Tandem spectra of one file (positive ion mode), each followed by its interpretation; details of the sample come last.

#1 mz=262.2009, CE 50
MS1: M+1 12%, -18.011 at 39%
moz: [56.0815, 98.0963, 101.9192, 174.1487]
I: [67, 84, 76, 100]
annotation: [null, "C6H12N+ (loss of C7H16O4)", null, "C9H20NO2+ (loss of C4H8O2)"]
Annotation?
Ion formula probably C13H28NO4+. Observed at 99 s.

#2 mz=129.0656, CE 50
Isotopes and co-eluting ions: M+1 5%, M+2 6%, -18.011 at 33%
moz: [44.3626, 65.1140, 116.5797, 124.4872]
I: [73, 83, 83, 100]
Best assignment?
Ion formula C5H9N2O2+; adduct and structure open. A better scan would help confirm this. Much of the strong signal is not assigned to this ion. Observed at 104 s.

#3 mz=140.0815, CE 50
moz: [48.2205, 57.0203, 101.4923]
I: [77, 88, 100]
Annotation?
Ion formula probably C6H10N3O+. A better scan would help confirm this. Much of the strong signal is not assigned to this ion. The spectrum may be mixed. Observed at 107 s.

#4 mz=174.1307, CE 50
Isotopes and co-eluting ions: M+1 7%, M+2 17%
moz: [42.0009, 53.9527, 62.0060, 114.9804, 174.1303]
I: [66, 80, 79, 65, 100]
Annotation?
Ion formula C9H20NS+; adduct and structure open. A better scan would help confirm this. Much of the strong signal is not assigned to this ion. Observed at 102 s.

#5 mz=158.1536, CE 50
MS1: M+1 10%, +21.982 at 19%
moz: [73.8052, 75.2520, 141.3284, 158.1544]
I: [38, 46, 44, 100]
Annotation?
Ion formula probably C9H20NO+. A better scan would help confirm this. Much of the strong signal is not assigned to this ion. Observed at 101 s.

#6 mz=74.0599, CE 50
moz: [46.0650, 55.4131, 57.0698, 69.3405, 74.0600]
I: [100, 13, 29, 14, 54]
annotation: ["C2H8N+ (loss of CO)", null, null, null, "C3H8NO+ precursor"]
Best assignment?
Ion C3H8NO+, likely [M+H]+ of C3H7NO; structure open. The spectrum may be mixed. Observed at 99 s.
Structure candidates for C3H7NO [M+H]+, most likely first: Dimethylformamide, CN(C)C=O, p=0.49; N-Methylacetamide, CNC(C)=O, p=0.11; not listed, p=0.40

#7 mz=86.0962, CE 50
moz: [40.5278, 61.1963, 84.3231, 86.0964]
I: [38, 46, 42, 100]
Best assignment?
Ion formula probably C5H12N+. A better scan would help confirm this. The spectrum may be mixed. Observed at 106 s.

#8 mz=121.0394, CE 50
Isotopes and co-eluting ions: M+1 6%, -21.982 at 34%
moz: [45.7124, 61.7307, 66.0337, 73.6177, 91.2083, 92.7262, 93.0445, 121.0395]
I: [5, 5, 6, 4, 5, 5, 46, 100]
annotation: [null, null, "C4H4N+ (loss of C2HNO)", null, null, null, "C5H5N2+ (loss of CO)", "C6H5N2O+ precursor"]
Best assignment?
Ion formula C6H5N2O+; adduct and structure open. Observed at 100 s.
Structure candidates for C6H4N2O [M+H]+, most likely first: 2-formylpyrrole-1-carbonitrile, N#Cn1cccc1C=O, p=0.04; pyrrolo[1,2-a]imidazol-5-one, O=C1C=Cc2nccn21, p=0.04; 5-formyl-1H-pyrrole-2-carbonitrile, N#Cc1ccc(C=O)[nH]1, p=0.04; not listed, p=0.88

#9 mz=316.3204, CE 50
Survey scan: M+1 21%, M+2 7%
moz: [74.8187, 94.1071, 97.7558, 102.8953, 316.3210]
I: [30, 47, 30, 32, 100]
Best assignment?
Ion formula probably C19H42NO2+. A better scan would help confirm this. Much of the strong signal is not assigned to this ion. Observed at 99 s.

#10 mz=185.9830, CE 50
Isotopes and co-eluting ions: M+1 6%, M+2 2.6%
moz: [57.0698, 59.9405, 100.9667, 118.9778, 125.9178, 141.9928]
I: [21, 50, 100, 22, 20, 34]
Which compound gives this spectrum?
Likely inorganic or metal-containing ion. Observed at 109 s.

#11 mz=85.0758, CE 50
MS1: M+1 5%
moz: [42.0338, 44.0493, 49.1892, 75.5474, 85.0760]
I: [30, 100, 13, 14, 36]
annotation: ["C2H4N+ (loss of C2H5N)", "C2H6N+ (loss of C2H3N)", null, null, "C4H9N2+ precursor"]
Best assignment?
Ion formula C4H9N2+; adduct and structure open. Observed at 103 s.

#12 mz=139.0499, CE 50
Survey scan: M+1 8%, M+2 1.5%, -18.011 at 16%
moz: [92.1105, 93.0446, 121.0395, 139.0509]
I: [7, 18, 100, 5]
annotation: [null, "C5H5N2+ (loss of CH2O2)", "C6H5N2O+ (loss of H2O)", "C6H7N2O2+ precursor"]
What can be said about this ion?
Ion C6H7N2O2+, likely [M+H]+ of C6H6N2O2; structure open. Observed at 98 s.
Structure candidates for C6H6N2O2 [M+H]+, most likely first: Nicoxamat, O=C(NO)c1cccnc1, p=0.25; Urocanic acid, O=C(O)C=Cc1cnc[nH]1, p=0.13; O=C(CO)c1cnccn1 (in silico), p=0.04; not listed, p=0.58

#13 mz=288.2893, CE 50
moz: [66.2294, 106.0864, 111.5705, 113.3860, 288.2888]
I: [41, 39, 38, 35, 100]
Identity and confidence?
Ion formula C17H38NO2+; adduct and structure open. A better scan would help confirm this. The spectrum may be mixed. Observed at 112 s.

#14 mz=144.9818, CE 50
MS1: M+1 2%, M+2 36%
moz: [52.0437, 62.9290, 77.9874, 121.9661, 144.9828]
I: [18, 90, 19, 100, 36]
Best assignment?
Likely inorganic or metal-containing ion. Observed at 107 s.

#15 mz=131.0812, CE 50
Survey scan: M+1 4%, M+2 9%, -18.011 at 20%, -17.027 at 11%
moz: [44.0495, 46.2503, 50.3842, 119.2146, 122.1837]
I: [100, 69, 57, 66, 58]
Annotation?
Ion formula probably C5H11N2O2+. A better scan would help confirm this. Observed at 110 s.

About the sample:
MS platform: Thermo Orbitrap Exploris 240
Run type: blank
Study: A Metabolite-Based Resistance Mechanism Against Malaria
